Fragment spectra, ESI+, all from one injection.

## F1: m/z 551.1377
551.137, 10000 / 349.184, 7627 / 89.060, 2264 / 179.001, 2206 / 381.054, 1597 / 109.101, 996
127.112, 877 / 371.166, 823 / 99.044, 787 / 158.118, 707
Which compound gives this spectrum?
Low-mass fragments fit 158.118 C8H16NO2+, 127.112 C8H15O+, 109.101 C8H13+, 99.044 C5H7O2+, 89.060 C4H9O2+. It comes off at 1.9 min.

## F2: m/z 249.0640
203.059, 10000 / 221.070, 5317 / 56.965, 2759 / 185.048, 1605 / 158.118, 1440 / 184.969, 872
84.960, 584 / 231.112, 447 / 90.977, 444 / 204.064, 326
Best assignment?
Formula candidates: C8H14N2O5P+ (score 0.12, explains 51%); C9H14ClN2O4+ (score 0.10, explains 54%). Losses from the precursor: CO to 221.070, CH2O2 to 203.059, CH2O2 + H2O to 185.048. It comes off at 1.9 min.

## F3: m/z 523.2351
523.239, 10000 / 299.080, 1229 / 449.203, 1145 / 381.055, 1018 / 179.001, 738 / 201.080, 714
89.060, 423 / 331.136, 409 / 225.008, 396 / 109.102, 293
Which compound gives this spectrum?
Low-mass fragments fit 109.102 C8H13+, 89.060 C4H9O2+. It comes off at 1.9 min.

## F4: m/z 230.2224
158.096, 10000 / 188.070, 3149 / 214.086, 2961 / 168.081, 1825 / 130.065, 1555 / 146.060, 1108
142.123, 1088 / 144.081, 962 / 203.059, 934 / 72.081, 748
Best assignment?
Ion formula C12H28N3O+; adduct and structure open. This scan alone may not settle the call. Much of the strong signal is not assigned to this ion. It comes off at 1.9 min.

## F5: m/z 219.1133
160.076, 10000 [C10H10NO+ (loss of C2H5NO)] / 219.113, 1708 [C12H15N2O2+ precursor] / 200.128, 1232 / 158.117, 1086 / 84.960, 1051 / 56.965, 1013
214.075, 875 / 190.067, 857 / 55.055, 749 [C4H7+] / 87.044, 693 [C4H7O2+]
Annotation?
Tentative composition C12H15N2O2+. (p = 0.68). It comes off at 1.9 min.
Candidates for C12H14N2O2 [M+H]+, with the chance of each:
  N-Acetylserotonin, CC(=O)NCCc1c[nH]c2ccc(O)cc12 35%
  other 65%

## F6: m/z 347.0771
249.110, 10000 [C12H18NaO4+ (loss of H2O4S)] / 109.101, 6714 [C8H13+] / 127.112, 5547 [C8H15O+] / 329.066, 890 [C12H18NaO7S+ (loss of H2O)] / 69.070, 811 [C5H9+] / 167.104, 757 [C8H16NaO2+]
221.115, 746 [C11H18NaO3+] / 67.055, 742 [C5H7+] / 250.113, 640 / 83.086, 529 [C6H11+]
Best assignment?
C12H20NaO8S+; most likely C12H20O8S as [M+Na]+. No structure assigned. (p = 0.86). It comes off at 2.0 min.

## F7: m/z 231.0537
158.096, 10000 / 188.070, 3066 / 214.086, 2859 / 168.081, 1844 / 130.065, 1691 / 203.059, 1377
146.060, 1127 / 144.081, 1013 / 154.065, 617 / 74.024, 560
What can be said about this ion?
Losses from the precursor: CO to 203.059. Low-mass fragments fit 74.024 C2H4NO2+. It comes off at 1.9 min.

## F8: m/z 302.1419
228.069, 10000 [C10H14NO3S+ (loss of C4H10O)] / 246.079, 2310 [C10H16NO4S+ (loss of C4H8)] / 302.141, 1545 [C14H24NO4S+ precursor] / 260.080, 1170 / 86.096, 847 [C5H12N+] / 158.118, 830 [C8H16NO2+]
84.045, 757 [C4H6NO+] / 232.085, 745 / 157.134, 721 / 229.073, 657
Which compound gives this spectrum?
Tentatively Sulfonterol, CC(C)(C)NCC(O)c1ccc(O)c(CS(C)(=O)=O)c1 or a related isomer (C14H23NO4S, [M+H]+). (p = 0.62). It comes off at 1.9 min.
Candidates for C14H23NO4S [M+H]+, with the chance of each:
  Sulfonterol, CC(C)(C)NCC(O)c1ccc(O)c(CS(C)(=O)=O)c1 46%
  CC(NC(C)(C)C)C(O)c1ccc(O)c(S(C)(=O)=O)c1 (in silico) 6%
  other 48%

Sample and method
Sample origin: Homo sapiens
Acquired on: Q Exactive
Study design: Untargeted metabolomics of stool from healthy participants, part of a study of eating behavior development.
Clinical group: healthy
Material: stool
Extract: ethanol-water (9:1)
Method: C18 RP-UHPLC, Q Exactive, positive mode
Dataset: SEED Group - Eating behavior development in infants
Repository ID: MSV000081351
